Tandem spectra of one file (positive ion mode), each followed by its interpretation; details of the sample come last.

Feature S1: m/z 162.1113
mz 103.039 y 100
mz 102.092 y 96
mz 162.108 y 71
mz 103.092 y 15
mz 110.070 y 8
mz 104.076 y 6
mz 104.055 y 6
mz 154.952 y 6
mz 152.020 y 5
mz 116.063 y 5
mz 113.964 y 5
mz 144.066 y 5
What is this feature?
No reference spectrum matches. Formula: undetermined. Mass differences fit C3H9N to 103.039. Fragments with one fitting formula: 103.039 C4H7O3+. It comes off at 1.0 min.

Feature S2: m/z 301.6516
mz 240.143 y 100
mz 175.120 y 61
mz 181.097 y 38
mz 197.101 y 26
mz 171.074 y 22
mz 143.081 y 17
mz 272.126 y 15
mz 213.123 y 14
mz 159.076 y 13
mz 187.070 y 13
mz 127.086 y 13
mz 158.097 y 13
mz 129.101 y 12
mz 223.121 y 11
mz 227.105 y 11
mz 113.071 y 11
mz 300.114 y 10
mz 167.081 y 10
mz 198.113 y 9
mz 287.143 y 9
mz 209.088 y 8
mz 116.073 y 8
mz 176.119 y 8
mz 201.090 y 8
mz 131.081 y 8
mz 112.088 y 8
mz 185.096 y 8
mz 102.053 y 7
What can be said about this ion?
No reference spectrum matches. Formula: undetermined. It comes off at 1.0 min.

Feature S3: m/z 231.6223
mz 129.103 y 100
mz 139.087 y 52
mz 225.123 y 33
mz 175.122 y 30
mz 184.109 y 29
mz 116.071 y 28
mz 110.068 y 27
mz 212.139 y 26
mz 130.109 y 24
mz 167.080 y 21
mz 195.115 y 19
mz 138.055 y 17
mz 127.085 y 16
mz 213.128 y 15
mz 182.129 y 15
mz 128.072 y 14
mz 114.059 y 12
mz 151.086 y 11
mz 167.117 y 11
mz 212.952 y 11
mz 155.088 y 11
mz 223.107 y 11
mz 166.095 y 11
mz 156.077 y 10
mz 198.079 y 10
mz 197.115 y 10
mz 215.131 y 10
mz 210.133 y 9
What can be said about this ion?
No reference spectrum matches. Formula: undetermined. It comes off at 1.0 min.

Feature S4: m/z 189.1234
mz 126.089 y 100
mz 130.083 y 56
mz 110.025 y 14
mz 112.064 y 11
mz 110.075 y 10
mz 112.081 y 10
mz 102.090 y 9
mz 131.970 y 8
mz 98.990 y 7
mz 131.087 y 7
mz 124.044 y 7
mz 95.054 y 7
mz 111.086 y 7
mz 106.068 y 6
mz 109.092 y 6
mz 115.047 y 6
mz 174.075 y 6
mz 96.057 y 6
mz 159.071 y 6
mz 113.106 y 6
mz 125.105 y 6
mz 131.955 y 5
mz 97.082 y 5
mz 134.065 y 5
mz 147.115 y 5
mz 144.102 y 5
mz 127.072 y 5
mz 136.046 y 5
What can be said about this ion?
Tentative composition C8H17N2O3+. Some main peaks are unassigned, so the spectrum may be mixed. It comes off at 1.2 min.

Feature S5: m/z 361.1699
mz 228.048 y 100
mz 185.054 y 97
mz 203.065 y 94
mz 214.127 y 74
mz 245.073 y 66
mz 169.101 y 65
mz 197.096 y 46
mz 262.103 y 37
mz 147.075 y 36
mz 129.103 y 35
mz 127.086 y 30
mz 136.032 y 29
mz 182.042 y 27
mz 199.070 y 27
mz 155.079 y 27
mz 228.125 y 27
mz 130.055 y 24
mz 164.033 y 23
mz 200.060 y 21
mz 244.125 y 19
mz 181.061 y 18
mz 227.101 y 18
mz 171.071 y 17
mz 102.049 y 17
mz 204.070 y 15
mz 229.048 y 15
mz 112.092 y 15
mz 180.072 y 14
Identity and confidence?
Tentative composition C14H25N4O7+. This scan alone may not settle the call. It comes off at 1.2 min.

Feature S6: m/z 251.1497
mz 195.113 y 100 id C10H15N2O2+ (C2H4N2 lost)
mz 167.118 y 21 id C9H15N2O+ (C3H4N2O lost)
mz 110.072 y 12 id C5H8N3+ (C7H11NO2 lost)
mz 125.071 y 9 id C6H9N2O+ (C6H10N2O lost)
mz 194.129 y 8 id C10H16N3O+ (C2H3NO lost)
mz 178.134 y 5 id C10H16N3+ (C2H3NO2 lost)
What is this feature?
Likely formula C12H18N4O2 ([M+H]+, ion C12H19N4O2+). Class: Carboxylic acids and derivatives. Confidence 0.85. It comes off at 1.3 min.
Possible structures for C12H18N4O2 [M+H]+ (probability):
- Cyclo(histidyl-leucyl), CC(C)CC1NC(=O)C(Cc2cnc[nH]2)NC1=O: 0.37
- something else: 0.63

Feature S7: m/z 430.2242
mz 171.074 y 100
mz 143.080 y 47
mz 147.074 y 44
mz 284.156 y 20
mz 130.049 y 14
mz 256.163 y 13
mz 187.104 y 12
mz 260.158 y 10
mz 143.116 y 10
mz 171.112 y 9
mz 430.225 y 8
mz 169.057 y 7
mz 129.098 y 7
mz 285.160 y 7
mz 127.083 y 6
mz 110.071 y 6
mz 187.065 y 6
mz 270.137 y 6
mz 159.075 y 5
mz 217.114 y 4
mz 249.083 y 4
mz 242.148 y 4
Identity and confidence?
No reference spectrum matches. Formula: undetermined. Fragments with one fitting formula: 171.112 C8H15N2O2+, 110.071 C5H8N3+. It comes off at 2.4 min.

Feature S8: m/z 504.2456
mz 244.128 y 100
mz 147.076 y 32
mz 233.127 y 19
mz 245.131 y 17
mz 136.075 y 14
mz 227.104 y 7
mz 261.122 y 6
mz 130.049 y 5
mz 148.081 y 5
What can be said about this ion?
Ion formula C24H34N5O7+; adduct and structure open. It comes off at 3.3 min.

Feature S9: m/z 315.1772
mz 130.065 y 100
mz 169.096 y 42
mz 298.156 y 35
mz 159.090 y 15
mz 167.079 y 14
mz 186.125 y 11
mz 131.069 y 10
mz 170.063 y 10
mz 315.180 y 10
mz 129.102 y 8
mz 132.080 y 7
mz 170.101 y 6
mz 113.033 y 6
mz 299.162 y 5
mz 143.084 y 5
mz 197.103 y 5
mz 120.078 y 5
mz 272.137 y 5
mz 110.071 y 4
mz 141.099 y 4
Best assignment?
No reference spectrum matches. Formula: undetermined. Fragments with one fitting formula: 132.080 C9H10N+. It comes off at 3.4 min.

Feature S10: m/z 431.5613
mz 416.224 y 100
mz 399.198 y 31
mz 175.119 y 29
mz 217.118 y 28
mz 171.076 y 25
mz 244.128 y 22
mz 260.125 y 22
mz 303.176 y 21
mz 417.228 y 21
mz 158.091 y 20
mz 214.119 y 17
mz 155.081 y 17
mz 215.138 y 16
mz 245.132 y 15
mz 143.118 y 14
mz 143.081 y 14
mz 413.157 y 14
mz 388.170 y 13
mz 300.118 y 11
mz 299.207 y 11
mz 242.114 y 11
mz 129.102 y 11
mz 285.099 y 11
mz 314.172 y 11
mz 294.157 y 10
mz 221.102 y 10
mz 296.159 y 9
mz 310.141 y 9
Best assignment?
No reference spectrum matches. Formula: undetermined. Fragments with one fitting formula: 171.076 C7H11N2O3+, 155.081 C7H11N2O2+, 143.118 C7H15N2O+, 143.081 C6H11N2O2+. It comes off at 3.6 min.

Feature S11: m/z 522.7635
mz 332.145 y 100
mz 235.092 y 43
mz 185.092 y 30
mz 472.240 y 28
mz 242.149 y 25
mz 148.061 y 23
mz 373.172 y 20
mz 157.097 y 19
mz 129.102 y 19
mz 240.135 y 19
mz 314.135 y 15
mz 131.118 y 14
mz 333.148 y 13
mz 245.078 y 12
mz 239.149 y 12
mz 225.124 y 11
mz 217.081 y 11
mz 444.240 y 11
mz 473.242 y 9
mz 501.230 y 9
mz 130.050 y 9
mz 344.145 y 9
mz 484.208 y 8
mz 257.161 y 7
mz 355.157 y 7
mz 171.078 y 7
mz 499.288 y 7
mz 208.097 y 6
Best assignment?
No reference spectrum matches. Formula: undetermined. Fragments with one fitting formula: 157.097 C7H13N2O2+, 131.118 C6H15N2O+, 130.050 C5H8NO3+, 129.102 C6H13N2O+. It comes off at 3.6 min.

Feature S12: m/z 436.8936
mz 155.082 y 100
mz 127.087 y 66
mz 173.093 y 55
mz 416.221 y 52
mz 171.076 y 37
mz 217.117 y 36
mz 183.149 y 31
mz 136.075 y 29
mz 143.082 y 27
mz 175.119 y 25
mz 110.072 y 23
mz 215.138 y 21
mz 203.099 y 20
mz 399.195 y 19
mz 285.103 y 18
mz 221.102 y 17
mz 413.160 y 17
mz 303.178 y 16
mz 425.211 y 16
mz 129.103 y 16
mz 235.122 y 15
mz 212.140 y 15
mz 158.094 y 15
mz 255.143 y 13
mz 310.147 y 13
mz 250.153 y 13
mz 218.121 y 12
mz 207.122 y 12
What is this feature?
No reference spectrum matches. Formula: undetermined. Fragments with one fitting formula: 173.093 C7H13N2O3+, 171.076 C7H11N2O3+, 155.082 C7H11N2O2+, 143.082 C6H11N2O2+, 136.075 C8H10NO+, 127.087 C6H11N2O+. Commonly read as 136.075 (tyrosine immonium), though other structures fit. It comes off at 3.6 min.

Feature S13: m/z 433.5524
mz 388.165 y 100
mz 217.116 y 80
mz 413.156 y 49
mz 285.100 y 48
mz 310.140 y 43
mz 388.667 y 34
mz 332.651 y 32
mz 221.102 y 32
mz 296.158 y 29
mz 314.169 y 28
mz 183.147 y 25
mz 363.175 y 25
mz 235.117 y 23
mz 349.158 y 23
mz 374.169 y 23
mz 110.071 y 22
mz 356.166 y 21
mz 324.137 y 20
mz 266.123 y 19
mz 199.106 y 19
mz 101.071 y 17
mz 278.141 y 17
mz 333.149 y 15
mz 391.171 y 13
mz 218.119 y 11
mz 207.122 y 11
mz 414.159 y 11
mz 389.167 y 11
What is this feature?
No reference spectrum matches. Formula: undetermined. Fragments with one fitting formula: 110.071 C5H8N3+, 101.071 C4H9N2O+. Commonly read as 110.071 (histidine immonium), though other structures fit. It comes off at 3.7 min.

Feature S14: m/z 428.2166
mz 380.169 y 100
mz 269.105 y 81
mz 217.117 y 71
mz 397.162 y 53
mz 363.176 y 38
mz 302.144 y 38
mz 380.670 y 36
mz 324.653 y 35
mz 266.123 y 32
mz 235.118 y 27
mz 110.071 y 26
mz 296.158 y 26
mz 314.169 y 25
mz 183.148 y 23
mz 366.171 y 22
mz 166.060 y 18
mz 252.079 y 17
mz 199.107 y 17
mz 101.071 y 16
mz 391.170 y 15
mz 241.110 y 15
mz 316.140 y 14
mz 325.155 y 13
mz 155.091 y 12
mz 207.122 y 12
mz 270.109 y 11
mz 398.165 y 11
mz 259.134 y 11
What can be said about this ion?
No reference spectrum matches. Formula: undetermined. Fragments with one fitting formula: 110.071 C5H8N3+, 101.071 C4H9N2O+. Commonly read as 110.071 (histidine immonium), though other structures fit. It comes off at 3.7 min.

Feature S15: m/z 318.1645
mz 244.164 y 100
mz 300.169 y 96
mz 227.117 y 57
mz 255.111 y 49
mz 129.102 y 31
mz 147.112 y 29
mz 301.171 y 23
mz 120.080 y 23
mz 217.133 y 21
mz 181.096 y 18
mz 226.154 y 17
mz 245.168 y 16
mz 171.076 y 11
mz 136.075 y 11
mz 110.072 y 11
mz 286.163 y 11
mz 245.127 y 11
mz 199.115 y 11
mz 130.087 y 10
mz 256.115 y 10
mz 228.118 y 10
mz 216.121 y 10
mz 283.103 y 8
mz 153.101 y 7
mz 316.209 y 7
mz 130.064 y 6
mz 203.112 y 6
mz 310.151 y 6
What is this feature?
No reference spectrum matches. Formula: undetermined. Mass differences fit C2H2O3 to 244.164. Fragments with one fitting formula: 147.112 C6H15N2O2+, 130.087 C6H12NO2+, 129.102 C6H13N2O+, 110.072 C5H8N3+. It comes off at 3.7 min.

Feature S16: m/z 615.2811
mz 247.111 y 100
mz 615.281 y 20 id precursor
mz 369.174 y 19
mz 240.134 y 18 id C11H18N3O3+
mz 351.166 y 16
mz 129.102 y 15 id C6H13N2O+
mz 248.114 y 14
mz 150.059 y 12 id C5H12NO2S+
mz 222.123 y 12 id C11H16N3O2+
mz 209.092 y 10 id C10H13N2O3+
mz 171.076 y 8 id C7H11N2O3+
mz 155.081 y 8 id C7H11N2O2+
mz 286.139 y 7 id C12H20N3O5+
mz 195.112 y 6
mz 314.173 y 5
mz 244.165 y 5 id C11H22N3O3+
mz 373.172 y 5
mz 217.118 y 5 id C9H17N2O4+
mz 358.140 y 5
mz 466.228 y 5
mz 203.100 y 5
mz 249.105 y 4
mz 596.312 y 4
mz 221.102 y 4 id C9H17O6+
mz 187.109 y 4
What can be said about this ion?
Likely formula C26H42N6O9S ([M+H]+, ion C26H43N6O9S+). Class: Polypeptides. Confidence 0.89. It comes off at 3.8 min.
Possible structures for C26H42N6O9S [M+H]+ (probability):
- CSCCC(NC(=O)C1CCCN1C(=O)C(CCC(=O)O)NC(=O)C(CCCCN)NC(=O)C1CCC(=O)N1)C(=O)O (in silico): 0.23
- something else: 0.77

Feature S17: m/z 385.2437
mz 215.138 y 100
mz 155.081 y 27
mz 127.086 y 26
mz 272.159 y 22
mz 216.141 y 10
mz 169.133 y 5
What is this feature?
Ion formula C18H33N4O5+; adduct and structure open. This scan alone may not settle the call. It comes off at 4.1 min.

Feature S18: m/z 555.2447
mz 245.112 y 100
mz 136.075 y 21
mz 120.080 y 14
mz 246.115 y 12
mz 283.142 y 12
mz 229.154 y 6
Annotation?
Ion formula C28H35N4O8+; adduct and structure open. It comes off at 4.2 min.

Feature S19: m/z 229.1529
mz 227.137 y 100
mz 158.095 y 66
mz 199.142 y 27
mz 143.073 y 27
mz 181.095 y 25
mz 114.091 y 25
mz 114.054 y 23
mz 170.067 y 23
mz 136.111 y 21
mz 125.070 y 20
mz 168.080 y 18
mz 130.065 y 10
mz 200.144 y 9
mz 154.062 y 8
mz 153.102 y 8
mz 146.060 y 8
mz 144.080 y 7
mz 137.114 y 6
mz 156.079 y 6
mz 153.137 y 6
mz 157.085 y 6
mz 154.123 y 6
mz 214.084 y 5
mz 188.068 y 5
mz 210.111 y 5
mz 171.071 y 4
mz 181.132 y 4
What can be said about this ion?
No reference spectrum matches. Formula: undetermined. Mass differences fit CH2O to 199.142. It comes off at 4.5 min.

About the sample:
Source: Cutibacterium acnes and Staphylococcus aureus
Instrument: maXis
Sample: treatment: coculture; extract: methanol-water (4:1); material: culture XAD16 extract; strain: KPA171202 and JE2; method: C18 reversed phase, maXis Q-TOF, ESI positive; medium: BHI with XAD16; setting: anaerobic
Dataset: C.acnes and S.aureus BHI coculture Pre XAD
